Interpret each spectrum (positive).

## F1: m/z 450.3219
414.300 100 C26H40NO3+ (loss of 2 H2O)
339.269 58 C24H35O+
321.257 50 C24H33+
215.178 31 C16H23+
158.080 22 C7H12NO3+ from *C(C)CCC(=O)NCC(=O)O
415.306 21
211.147 20 C16H19+
229.159 20 C16H21O+
147.116 20 C11H15+
340.270 19
135.115 17 C10H15+
161.131 16 C12H17+
149.132 15 C11H17+
107.085 15 C8H11+
Likely Glycoursodeoxycholic acid, CC(CCC(=O)NCC(=O)O)C1CCC2C3C(O)CC4CC(O)CCC4(C)C3CCC12C (C26H43NO5, [M+H]+). Likely class: Steroids and steroid derivatives. (p = 0.81). It comes off at 356 s.
Structure candidates for C26H43NO5 [M+H]+, most likely first: Glycoursodeoxycholic acid, CC(CCC(=O)NCC(=O)O)C1CCC2C3C(O)CC4CC(O)CCC4(C)C3CCC12C 81%; glycodeoxycholic acid, CC(CCC(=O)NCC(=O)O)C1CCC2C3CCC4CC(O)CCC4(C)C3CC(O)C12C 3%; none of these 16%

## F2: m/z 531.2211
355.188 100
531.219 97 C26H36NaO10+ (precursor)
309.182 41
485.209 14 C25H34NaO8+ (loss of CH2O2)
356.190 13
310.184 7
486.216 7
373.200 5
193.084 4
C26H36NaO10+; most likely C26H36O10 as [M+Na]+. No structure assigned. (p = 0.90). It comes off at 361 s.

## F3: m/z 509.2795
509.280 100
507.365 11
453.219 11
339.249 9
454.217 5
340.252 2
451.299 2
Tentative composition C29H43NaO4P+. Another ion of the same compound would help confirm this. It comes off at 494 s.

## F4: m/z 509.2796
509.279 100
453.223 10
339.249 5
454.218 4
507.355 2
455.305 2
Tentative composition C29H43NaO4P+. Another ion of the same compound would help confirm this. It comes off at 498 s.

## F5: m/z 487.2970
375.171 100 C21H28O4P+
319.110 67 C17H20O4P+
263.046 39
376.176 18
320.112 14
431.236 10 C25H36O4P+ (loss of C4H8)
432.234 6
485.112 6
264.051 5
393.183 4
377.181 3
Tentatively CC(C)(C)c1cc2c(c(C(C)(C)C)c1)OP(=O)(O)Oc1c(cc(C(C)(C)C)cc1C(C)(C)C)C2 (C29H43O4P, [M+H]+). Likely class: Organic phosphoric acids and derivatives. (p = 0.58). It comes off at 499 s.
Structure candidates for C29H43O4P [M+H]+, most likely first: CC(C)(C)c1cc2c(c(C(C)(C)C)c1)OP(=O)(O)Oc1c(cc(C(C)(C)C)cc1C(C)(C)C)C2 58%; none of these 42%

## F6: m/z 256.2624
256.262 100 C16H34NO+ (precursor)
102.091 14 C5H12NO+
88.077 4
80.945 4
C16H34NO+; most likely C16H33NO as [M+H]+. No structure assigned. (p = 0.77). It comes off at 500 s.
Structure candidates for C16H33NO [M+H]+, most likely first: N-(12-methyltridecyl)acetamide, CC(=O)NCCCCCCCCCCCC(C)C 14%; N-(9-methyldecyl)pentanamide, CCCCC(=O)NCCCCCCCCC(C)C 6%; Palmitamide, CCCCCCCCCCCCCCCC(N)=O 6%; N-methylpentadecanamide, CCCCCCCCCCCCCCC(=O)NC 5%; none of these 69%

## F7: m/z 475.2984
251.046 100
363.172 74 C20H28O4P+
307.110 70 C16H20O4P+
308.113 23
252.049 13
364.176 11
419.243 6
147.115 6 C11H15+
325.119 5
C28H44O4P+; most likely C28H43O4P as [M+H]+. No structure assigned. Likely class: Organic phosphoric acids and derivatives. (p = 0.89). It comes off at 508 s.
Structure candidates for C28H43O4P [M+H]+, most likely first: bis(2,4-ditert-butylphenyl) hydrogen phosphate, CC(C)(C)c1ccc(OP(=O)(O)Oc2ccc(C(C)(C)C)cc2C(C)(C)C)c(C(C)(C)C)c1 30%; bis(2,6-ditert-butylphenyl) hydrogen phosphate, CC(C)(C)c1cccc(C(C)(C)C)c1OP(=O)(O)Oc1c(C(C)(C)C)cccc1C(C)(C)C 7%; CC(C)(C)CC(C)(C)c1ccc(OP(=O)(O)Oc2ccc(C(C)(C)CC(C)(C)C)cc2)cc1 4%; bis(3,5-ditert-butylphenyl) hydrogen phosphate, CC(C)(C)c1cc(OP(=O)(O)Oc2cc(C(C)(C)C)cc(C(C)(C)C)c2)cc(C(C)(C)C)c1 3%; none of these 56%

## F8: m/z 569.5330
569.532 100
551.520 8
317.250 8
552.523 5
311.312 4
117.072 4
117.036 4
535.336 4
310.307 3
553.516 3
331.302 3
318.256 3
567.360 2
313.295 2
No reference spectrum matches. Ranked ion formulas (unconfirmed): C36H73O2S+ 0.10. Precursor loses H2O to 551.520. It comes off at 538 s.

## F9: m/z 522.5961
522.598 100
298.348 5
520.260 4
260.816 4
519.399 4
The ion is C36H76N+. It comes off at 546 s.

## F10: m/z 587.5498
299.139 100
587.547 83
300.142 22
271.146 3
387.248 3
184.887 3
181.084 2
The ion is C36H72N2NaO2+. Another ion of the same compound would help confirm this. It comes off at 568 s.

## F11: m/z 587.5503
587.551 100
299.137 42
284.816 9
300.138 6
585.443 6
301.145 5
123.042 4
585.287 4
Tentative composition C36H72N2NaO2+. Another ion of the same compound would help confirm this. It comes off at 575 s.

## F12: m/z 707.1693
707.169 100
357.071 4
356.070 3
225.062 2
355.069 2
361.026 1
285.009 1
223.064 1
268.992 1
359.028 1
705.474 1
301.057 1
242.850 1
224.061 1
Reads as siloxane background ion. This scan alone may not settle the call. (p = 0.93). It comes off at 604 s.

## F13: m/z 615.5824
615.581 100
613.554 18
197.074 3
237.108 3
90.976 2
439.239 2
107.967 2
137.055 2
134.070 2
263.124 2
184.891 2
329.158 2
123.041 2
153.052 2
Tentative composition C38H76N2NaO2+. Another ion of the same compound would help confirm this. It comes off at 709 s.

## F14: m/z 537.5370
282.279 100 C18H36NO+
299.305 22 C18H39N2O+
283.283 19
281.295 17 C18H37N2+
300.308 5
537.535 4 C34H69N2O2+ (precursor)
284.286 2
Tentatively N-[2-(hexadecanoylamino)ethyl]hexadecanamide, CCCCCCCCCCCCCCCC(=O)NCCNC(=O)CCCCCCCCCCCCCCC or a related isomer (C34H68N2O2, [M+H]+). Likely class: Fatty Acyls. (p = 0.68). It comes off at 718 s.
Structure candidates for C34H68N2O2 [M+H]+, most likely first: N-[2-(hexadecanoylamino)ethyl]hexadecanamide, CCCCCCCCCCCCCCCC(=O)NCCNC(=O)CCCCCCCCCCCCCCC 68%; none of these 32%

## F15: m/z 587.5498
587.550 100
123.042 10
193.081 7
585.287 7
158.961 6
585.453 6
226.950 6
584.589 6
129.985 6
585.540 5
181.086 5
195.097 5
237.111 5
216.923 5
Tentative composition C36H72N2NaO2+. Another ion of the same compound would help confirm this. It comes off at 776 s.

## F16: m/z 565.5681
282.279 100 C18H36NO+
310.310 99 C20H40NO+
327.336 23 C20H43N2O+
299.304 22 C18H39N2O+
311.316 19
281.296 18
283.283 17
309.326 16 C20H41N2+
563.378 8
565.568 8 C36H73N2O2+ (precursor)
328.340 7
300.307 4
562.410 3
184.887 3
Tentatively N-[2-(hexadecanoylamino)ethyl]octadecanamide, CCCCCCCCCCCCCCCCCC(=O)NCCNC(=O)CCCCCCCCCCCCCCC or a related isomer (C36H72N2O2, [M+H]+). Likely class: Fatty Acyls. (p = 0.52). It comes off at 786 s.
Structure candidates for C36H72N2O2 [M+H]+, most likely first: N-[2-(hexadecanoylamino)ethyl]octadecanamide, CCCCCCCCCCCCCCCCCC(=O)NCCNC(=O)CCCCCCCCCCCCCCC 42%; none of these 58%

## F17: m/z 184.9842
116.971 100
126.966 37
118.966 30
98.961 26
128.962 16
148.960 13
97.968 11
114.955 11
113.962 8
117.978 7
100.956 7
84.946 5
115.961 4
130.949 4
Reads as inorganic or metal-containing ion. (p = 0.80). It comes off at 794 s.

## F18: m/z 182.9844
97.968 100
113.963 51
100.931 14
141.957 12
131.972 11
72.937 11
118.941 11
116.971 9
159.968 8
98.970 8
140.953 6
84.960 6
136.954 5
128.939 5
Reads as inorganic or metal-containing ion. (p = 0.80). It comes off at 806 s.

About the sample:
Organism or sample type: Homo sapiens
MS platform: maXis
Study design: Untargeted metabolomics of human fecal and plasma samples, a subset of two larger datasets, matched between the two sample types.
Preparation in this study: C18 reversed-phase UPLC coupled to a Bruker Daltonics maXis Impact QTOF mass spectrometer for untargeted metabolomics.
Method: C18 RP-UPLC, Bruker maXis Impact
Dataset: ONR Fecal match - ONR Plasma match
